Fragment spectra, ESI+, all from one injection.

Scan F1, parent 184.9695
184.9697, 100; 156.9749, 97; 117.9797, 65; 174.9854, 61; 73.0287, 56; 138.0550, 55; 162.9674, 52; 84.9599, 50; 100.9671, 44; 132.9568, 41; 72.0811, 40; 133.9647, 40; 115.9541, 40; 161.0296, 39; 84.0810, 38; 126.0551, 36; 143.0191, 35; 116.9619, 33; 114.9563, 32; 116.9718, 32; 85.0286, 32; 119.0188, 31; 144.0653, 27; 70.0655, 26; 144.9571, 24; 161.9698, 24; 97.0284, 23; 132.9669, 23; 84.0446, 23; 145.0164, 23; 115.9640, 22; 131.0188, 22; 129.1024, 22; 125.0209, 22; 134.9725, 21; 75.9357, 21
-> Precursor loses CO to 156.9749. tR 0.2 min.

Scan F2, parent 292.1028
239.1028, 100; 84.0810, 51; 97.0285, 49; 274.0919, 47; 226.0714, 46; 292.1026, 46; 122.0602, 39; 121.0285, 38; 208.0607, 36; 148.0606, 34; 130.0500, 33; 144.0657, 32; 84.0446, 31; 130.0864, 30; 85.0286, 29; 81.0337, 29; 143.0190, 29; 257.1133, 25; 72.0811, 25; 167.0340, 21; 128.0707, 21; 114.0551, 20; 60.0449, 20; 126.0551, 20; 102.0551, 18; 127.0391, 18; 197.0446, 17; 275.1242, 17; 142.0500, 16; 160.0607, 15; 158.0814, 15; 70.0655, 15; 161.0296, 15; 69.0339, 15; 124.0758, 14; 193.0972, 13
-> Composition C11H18NO8+; not identified further. tR 0.3 min.
Peak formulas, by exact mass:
  292.1026 C11H18NO8+ (precursor)
  274.0919 C11H16NO7+
  226.0714 C10H12NO5+
  208.0607 C10H10NO4+
  197.0446 C9H9O5+
  167.0340 C8H7O4+
  160.0607 C6H10NO4+
  158.0814 C7H12NO3+
  148.0606 C5H10NO4+
  144.0657 C6H10NO3+
  143.0190 C2H7O7+
  142.0500 C6H8NO3+
  130.0864 C6H12NO2+
  130.0500 C5H8NO3+
  128.0707 C6H10NO2+
  127.0391 C6H7O3+
  126.0551 C6H8NO2+
  124.0758 C7H10NO+
  122.0602 C7H8NO+
  121.0285 C7H5O2+
  114.0551 C5H8NO2+
  102.0551 C4H8NO2+
  97.0285 C5H5O2+
  85.0286 C4H5O2+
  84.0810 C5H10N+
  84.0446 C4H6NO+
  81.0337 C5H5O+
  72.0811 C4H10N+
  70.0655 C4H8N+
  69.0339 C4H5O+
  60.0449 C2H6NO+

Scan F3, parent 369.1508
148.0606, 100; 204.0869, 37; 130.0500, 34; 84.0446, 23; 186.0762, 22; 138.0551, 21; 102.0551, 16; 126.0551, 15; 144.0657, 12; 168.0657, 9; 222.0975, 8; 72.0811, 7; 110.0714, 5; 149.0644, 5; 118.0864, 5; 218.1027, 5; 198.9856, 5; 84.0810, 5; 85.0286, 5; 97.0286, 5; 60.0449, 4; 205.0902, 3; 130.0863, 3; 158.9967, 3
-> By mass alone: 144.0657 C6H10NO3+, 130.0500 C5H8NO3+, 102.0551 C4H8NO2+, 84.0446 C4H6NO+, 72.0811 C4H10N+. Often a marker: 84.0446 (glutamate or glutamine fragment); isomers are possible. tR 0.3 min.

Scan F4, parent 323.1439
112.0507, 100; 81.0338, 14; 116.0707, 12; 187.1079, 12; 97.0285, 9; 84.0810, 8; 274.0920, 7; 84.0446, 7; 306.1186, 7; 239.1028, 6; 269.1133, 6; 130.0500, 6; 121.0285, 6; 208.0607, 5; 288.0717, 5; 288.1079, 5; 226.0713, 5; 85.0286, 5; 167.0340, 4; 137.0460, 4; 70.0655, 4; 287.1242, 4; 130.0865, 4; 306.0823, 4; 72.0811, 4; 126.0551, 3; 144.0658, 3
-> By mass alone: 130.0500 C5H8NO3+, 116.0707 C5H10NO2+, 84.0810 C5H10N+, 84.0446 C4H6NO+. tR 0.3 min.

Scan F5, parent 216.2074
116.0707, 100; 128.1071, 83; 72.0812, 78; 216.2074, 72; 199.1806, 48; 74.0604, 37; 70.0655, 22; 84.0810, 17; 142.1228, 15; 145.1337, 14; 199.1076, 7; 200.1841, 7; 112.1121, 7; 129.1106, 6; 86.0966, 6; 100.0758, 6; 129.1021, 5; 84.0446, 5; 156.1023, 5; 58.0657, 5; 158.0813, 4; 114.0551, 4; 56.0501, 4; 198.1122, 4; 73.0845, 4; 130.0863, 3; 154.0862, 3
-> Ion C11H26N3O+, likely [M+H]+ of C11H25N3O; structure open. tR 0.3 min.
Candidates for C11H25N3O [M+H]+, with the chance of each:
  0.11 CCCC(=O)NCCCNCCCCN (in silico)
  0.04 N-[3-(4-aminobutylamino)propyl]-2-methylpropanamide, CC(C)C(=O)NCCCNCCCCN (in silico)
  0.85 something else
Peak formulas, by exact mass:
  216.2074 C11H26N3O+ (precursor)
  199.1806 C11H23N2O+
  145.1337 C7H17N2O+
  142.1228 C8H16NO+
  129.1021 C6H13N2O+
  128.1071 C7H14NO+
  112.1121 C7H14N+
  100.0758 C5H10NO+
  86.0966 C5H12N+
  84.0810 C5H10N+
  84.0446 C4H6NO+
  74.0604 C3H8NO+
  72.0812 C4H10N+
  70.0655 C4H8N+
  58.0657 C3H8N+

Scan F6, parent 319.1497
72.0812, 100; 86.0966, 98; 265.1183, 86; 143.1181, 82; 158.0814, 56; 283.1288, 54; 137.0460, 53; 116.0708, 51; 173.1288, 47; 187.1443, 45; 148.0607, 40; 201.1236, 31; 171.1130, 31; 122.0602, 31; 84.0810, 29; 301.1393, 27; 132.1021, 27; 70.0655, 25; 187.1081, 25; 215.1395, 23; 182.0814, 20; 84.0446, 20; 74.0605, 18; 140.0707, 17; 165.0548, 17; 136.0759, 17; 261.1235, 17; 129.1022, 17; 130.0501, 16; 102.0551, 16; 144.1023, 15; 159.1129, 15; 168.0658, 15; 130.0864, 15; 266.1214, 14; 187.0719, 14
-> Ion C13H23N2O7+, likely [M+H]+ of C13H22N2O7; structure open. tR 0.4 min.
Peak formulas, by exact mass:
  301.1393 C13H21N2O6+
  283.1288 C13H19N2O5+
  265.1183 C13H17N2O4+
  215.1395 C10H19N2O3+
  201.1236 C9H17N2O3+
  187.1443 C9H19N2O2+
  187.1081 C8H15N2O3+
  187.0719 C7H11N2O4+
  182.0814 C9H12NO3+
  173.1288 C8H17N2O2+
  171.1130 C8H15N2O2+
  168.0658 C8H10NO3+
  165.0548 C9H9O3+
  159.1129 C7H15N2O2+
  158.0814 C7H12NO3+
  148.0607 C5H10NO4+
  144.1023 C7H14NO2+
  143.1181 C7H15N2O+
  140.0707 C7H10NO2+
  136.0759 C8H10NO+
  132.1021 C6H14NO2+
  130.0864 C6H12NO2+
  130.0501 C5H8NO3+
  129.1022 C6H13N2O+
  122.0602 C7H8NO+
  116.0708 C5H10NO2+
  102.0551 C4H8NO2+
  86.0966 C5H12N+
  84.0810 C5H10N+
  84.0446 C4H6NO+
  74.0605 C3H8NO+
  72.0812 C4H10N+
  70.0655 C4H8N+

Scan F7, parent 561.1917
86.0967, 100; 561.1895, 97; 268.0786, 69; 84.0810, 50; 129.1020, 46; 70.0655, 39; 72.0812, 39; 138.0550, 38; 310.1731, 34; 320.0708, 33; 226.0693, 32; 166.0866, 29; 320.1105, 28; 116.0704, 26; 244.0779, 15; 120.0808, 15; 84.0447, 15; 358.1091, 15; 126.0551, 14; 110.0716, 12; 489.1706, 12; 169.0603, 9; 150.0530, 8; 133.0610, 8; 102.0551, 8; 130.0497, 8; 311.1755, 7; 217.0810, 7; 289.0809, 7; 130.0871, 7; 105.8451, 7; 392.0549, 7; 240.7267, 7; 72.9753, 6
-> [M+Na]+ of C21H34N2O14; probably (NAG)(DAM)-None, CC(=O)NC1C(OC2C(COC(C)=O)OC(O)C(NC(C)=O)C2OC(C)C(=O)O)OC(CO)C(O)C1O or a near isomer. tR 0.6 min.
Candidates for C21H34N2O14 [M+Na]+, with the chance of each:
  0.08 (NAG)(DAM)-None, CC(=O)NC1C(OC2C(COC(C)=O)OC(O)C(NC(C)=O)C2OC(C)C(=O)O)OC(CO)C(O)C1O
  0.03 (DAG)(NAM)-None, CC(=O)NC1C(OC2C(CO)OC(O)C(NC(C)=O)C2OC(C)C(=O)O)OC(COC(C)=O)C(O)C1O
  0.89 something else
Peak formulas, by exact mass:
  561.1895 C21H34N2NaO14+ (precursor)
  358.1091 C13H21NNaO9+
  320.1105 C14H19NNaO6+
  268.0786 C10H15NNaO6+
  244.0779 C8H15NNaO6+
  226.0693 C8H13NNaO5+
  169.0603 C7H9N2O3+
  166.0866 C9H12NO2+
  150.0530 C6H9NNaO2+
  138.0550 C7H8NO2+
  133.0610 C4H9N2O3+
  130.0871 C6H12NO2+
  130.0497 C5H8NO3+
  129.1020 C6H13N2O+
  126.0551 C6H8NO2+
  120.0808 C8H10N+
  116.0704 C5H10NO2+
  102.0551 C4H8NO2+
  86.0967 C5H12N+
  84.0810 C5H10N+
  84.0447 C4H6NO+
  72.0812 C4H10N+
  70.0655 C4H8N+

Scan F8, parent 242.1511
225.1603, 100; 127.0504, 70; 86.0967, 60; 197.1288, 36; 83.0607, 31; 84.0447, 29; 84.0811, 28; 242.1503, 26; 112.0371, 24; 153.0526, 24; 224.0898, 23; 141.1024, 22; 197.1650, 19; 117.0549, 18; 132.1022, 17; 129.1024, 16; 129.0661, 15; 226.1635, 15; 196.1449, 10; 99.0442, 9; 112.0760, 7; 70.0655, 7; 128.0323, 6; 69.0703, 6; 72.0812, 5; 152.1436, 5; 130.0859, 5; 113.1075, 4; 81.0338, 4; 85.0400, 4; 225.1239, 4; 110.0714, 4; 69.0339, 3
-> Composition C11H20N3O3+; not identified further. tR 0.6 min.
Candidates, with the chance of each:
  0.15 CCC(C)C(NC(=O)C1CCC(N)=N1)C(=O)O as [M+H]+ (in silico)
  0.08 Gln-Ile, CCC(C)C(NC(=O)C(N)CCC(N)=O)C(=O)O as [M+H-H2O]+
  0.05 CC(C)CC1NC(=O)C(CCC(N)=O)NC1=O as [M+H]+
  0.72 something else
Peak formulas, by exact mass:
  242.1503 C11H20N3O3+ (precursor)
  197.1288 C10H17N2O2+
  196.1449 C10H18N3O+
  153.0526 C6H7N3O2+•
  152.1436 C10H18N+
  141.1024 C7H13N2O+
  132.1022 C6H14NO2+
  130.0859 C6H12NO2+
  129.1024 C6H13N2O+
  129.0661 C5H9N2O2+
  127.0504 C5H7N2O2+
  117.0549 C5H9O3+
  113.1075 C6H13N2+
  112.0760 C6H10NO+
  99.0442 C5H7O2+
  86.0967 C5H12N+
  85.0400 C3H5N2O+
  84.0811 C5H10N+
  84.0447 C4H6NO+
  83.0607 C4H7N2+
  81.0338 C5H5O+
  72.0812 C4H10N+
  70.0655 C4H8N+
  69.0703 C5H9+

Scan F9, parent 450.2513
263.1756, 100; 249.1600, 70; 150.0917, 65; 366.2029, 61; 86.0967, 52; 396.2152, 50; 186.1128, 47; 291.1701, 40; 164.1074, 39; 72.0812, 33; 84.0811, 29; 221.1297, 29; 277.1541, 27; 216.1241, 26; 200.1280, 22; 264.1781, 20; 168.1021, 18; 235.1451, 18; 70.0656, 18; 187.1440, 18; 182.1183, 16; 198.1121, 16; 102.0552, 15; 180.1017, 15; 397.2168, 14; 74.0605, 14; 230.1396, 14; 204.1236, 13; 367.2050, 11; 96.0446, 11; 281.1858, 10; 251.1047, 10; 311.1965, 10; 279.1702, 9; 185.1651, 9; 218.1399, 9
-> By mass alone: 102.0552 C4H8NO2+, 86.0967 C5H12N+, 84.0811 C5H10N+, 74.0605 C3H8NO+, 72.0812 C4H10N+, 70.0656 C4H8N+. Often a marker: 86.0967 (leucine or isoleucine immonium), 84.0811 (lysine or pipecolate immonium), 70.0656 (proline immonium); isomers are possible. tR 0.6 min.

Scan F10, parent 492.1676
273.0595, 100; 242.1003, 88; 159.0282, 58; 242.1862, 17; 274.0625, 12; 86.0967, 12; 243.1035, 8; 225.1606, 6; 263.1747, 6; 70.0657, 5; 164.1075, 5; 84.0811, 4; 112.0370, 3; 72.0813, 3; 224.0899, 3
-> By mass alone: 86.0967 C5H12N+, 70.0657 C4H8N+. tR 0.6 min.

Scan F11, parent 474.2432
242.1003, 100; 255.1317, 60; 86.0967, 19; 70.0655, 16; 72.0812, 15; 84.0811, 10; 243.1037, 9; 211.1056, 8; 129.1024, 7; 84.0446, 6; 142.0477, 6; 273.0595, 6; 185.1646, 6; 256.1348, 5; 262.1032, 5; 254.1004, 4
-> By mass alone: 86.0967 C5H12N+, 84.0811 C5H10N+, 84.0446 C4H6NO+, 72.0812 C4H10N+, 70.0655 C4H8N+. Often a marker: 86.0967 (leucine or isoleucine immonium), 70.0655 (proline immonium); isomers are possible. tR 0.6 min.

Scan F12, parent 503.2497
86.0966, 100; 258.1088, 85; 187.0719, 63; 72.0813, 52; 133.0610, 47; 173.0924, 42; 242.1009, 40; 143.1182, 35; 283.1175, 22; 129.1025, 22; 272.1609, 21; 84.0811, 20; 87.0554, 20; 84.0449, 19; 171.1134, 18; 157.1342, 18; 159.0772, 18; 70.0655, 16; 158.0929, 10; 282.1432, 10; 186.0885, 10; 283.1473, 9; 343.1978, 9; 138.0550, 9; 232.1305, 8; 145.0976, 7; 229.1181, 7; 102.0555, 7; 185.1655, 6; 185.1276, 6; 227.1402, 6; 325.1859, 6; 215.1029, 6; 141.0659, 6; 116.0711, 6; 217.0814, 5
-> By mass alone: 157.1342 C8H17N2O+, 141.0659 C6H9N2O2+, 116.0711 C5H10NO2+, 102.0555 C4H8NO2+, 87.0554 C3H7N2O+, 86.0966 C5H12N+, 84.0811 C5H10N+, 84.0449 C4H6NO+, 72.0813 C4H10N+, 70.0655 C4H8N+. Often a marker: 86.0966 (leucine or isoleucine immonium), 84.0811 (lysine or pipecolate immonium), 84.0449 (glutamate or glutamine fragment); isomers are possible. tR 0.7 min.

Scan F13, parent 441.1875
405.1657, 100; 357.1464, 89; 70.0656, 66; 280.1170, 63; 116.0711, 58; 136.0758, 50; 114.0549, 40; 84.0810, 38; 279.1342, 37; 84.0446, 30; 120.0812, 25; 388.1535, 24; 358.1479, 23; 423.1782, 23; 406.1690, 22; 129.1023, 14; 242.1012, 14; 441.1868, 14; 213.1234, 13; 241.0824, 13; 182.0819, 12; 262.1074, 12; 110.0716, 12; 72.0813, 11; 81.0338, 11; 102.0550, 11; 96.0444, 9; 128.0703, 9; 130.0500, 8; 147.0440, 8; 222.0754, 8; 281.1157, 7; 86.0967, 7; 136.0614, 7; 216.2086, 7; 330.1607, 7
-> Ion formula probably C20H29N2O9+. tR 0.7 min.
Candidates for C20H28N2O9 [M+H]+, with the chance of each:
  0.08 O=C(CNC(Cc1ccc(O)cc1)C(=O)N1CCCC1C(=O)O)C(O)C(O)C(O)CO (in silico)
  0.05 NC(Cc1ccc(O)cc1)C(=O)N1CCCC1C(=O)OCC1OC(O)C(O)C(O)C1O
  0.03 O=C(O)C1CCCN1C(=O)C(Cc1ccc(O)cc1)NCC1(O)OC(CO)C(O)C1O (in silico)
  0.84 something else
Peak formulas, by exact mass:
  441.1868 C20H29N2O9+ (precursor)
  423.1782 C20H27N2O8+
  405.1657 C20H25N2O7+
  357.1464 C19H21N2O5+
  281.1157 C18H17O3+
  280.1170 C14H18NO5+
  279.1342 C14H19N2O4+
  262.1074 C14H16NO4+
  242.1012 C11H16NO5+
  241.0824 C10H13N2O5+
  222.0754 C11H12NO4+
  213.1234 C10H17N2O3+
  182.0819 C9H12NO3+
  147.0440 C9H7O2+
  136.0758 C8H10NO+
  136.0614 C4H10NO4+
  130.0500 C5H8NO3+
  129.1023 C6H13N2O+
  128.0703 C6H10NO2+
  120.0812 C8H10N+
  116.0711 C5H10NO2+
  114.0549 C5H8NO2+
  102.0550 C4H8NO2+
  96.0444 C5H6NO+
  86.0967 C5H12N+
  84.0810 C5H10N+
  84.0446 C4H6NO+
  81.0338 C5H5O+
  72.0813 C4H10N+
  70.0656 C4H8N+

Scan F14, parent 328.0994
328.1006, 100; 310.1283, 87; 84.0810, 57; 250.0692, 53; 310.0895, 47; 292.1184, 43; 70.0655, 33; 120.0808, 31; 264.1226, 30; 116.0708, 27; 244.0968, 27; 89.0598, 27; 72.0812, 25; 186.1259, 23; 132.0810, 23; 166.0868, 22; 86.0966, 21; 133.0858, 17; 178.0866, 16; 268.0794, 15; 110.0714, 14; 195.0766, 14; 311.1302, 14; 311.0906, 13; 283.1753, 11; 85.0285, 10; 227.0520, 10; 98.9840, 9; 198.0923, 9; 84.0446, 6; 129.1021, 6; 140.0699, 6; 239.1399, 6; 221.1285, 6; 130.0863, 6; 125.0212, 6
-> Ion formula probably C12H19NNaO8+. This scan alone may not settle the call. tR 0.7 min.
Peak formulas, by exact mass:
  328.1006 C12H19NNaO8+ (precursor)
  310.0895 C12H17NNaO7+
  268.0794 C10H15NNaO6+
  250.0692 C10H13NNaO5+
  227.0520 C8H12NaO6+
  178.0866 C10H12NO2+
  166.0868 C9H12NO2+
  140.0699 C7H10NO2+
  133.0858 C6H13O3+
  132.0810 C9H10N+
  130.0863 C6H12NO2+
  125.0212 C4H6NaO3+
  120.0808 C8H10N+
  116.0708 C5H10NO2+
  89.0598 C4H9O2+
  86.0966 C5H12N+
  85.0285 C4H5O2+
  84.0810 C5H10N+
  84.0446 C4H6NO+
  72.0812 C4H10N+
  70.0655 C4H8N+

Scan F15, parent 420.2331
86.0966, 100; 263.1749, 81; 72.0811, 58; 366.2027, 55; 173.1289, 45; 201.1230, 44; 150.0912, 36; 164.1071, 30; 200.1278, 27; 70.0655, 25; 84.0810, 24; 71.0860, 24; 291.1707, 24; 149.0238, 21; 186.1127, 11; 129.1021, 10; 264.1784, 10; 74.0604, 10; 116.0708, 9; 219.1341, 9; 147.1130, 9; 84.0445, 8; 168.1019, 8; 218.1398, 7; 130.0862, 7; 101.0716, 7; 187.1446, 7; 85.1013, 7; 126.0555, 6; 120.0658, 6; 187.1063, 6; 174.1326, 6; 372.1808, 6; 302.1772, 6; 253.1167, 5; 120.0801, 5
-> Precursor loses 3 H2O to 366.2027. By mass alone: 126.0555 C6H8NO2+, 120.0658 C4H10NO3+, 116.0708 C5H10NO2+, 101.0716 C4H9N2O+, 86.0966 C5H12N+, 85.1013 C6H13+, 84.0810 C5H10N+, 84.0445 C4H6NO+, 74.0604 C3H8NO+, 72.0811 C4H10N+, 71.0860 C5H11+, 70.0655 C4H8N+. Often a marker: 86.0966 (leucine or isoleucine immonium), 84.0810 (lysine or pipecolate immonium), 70.0655 (proline immonium); isomers are possible. tR 0.8 min.

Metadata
Organism: Mus musculus
Acquired on: Q Exactive
Run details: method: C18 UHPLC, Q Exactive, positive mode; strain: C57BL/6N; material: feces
Project: Mouse Sleep Disruption Study and Intervation
MassIVE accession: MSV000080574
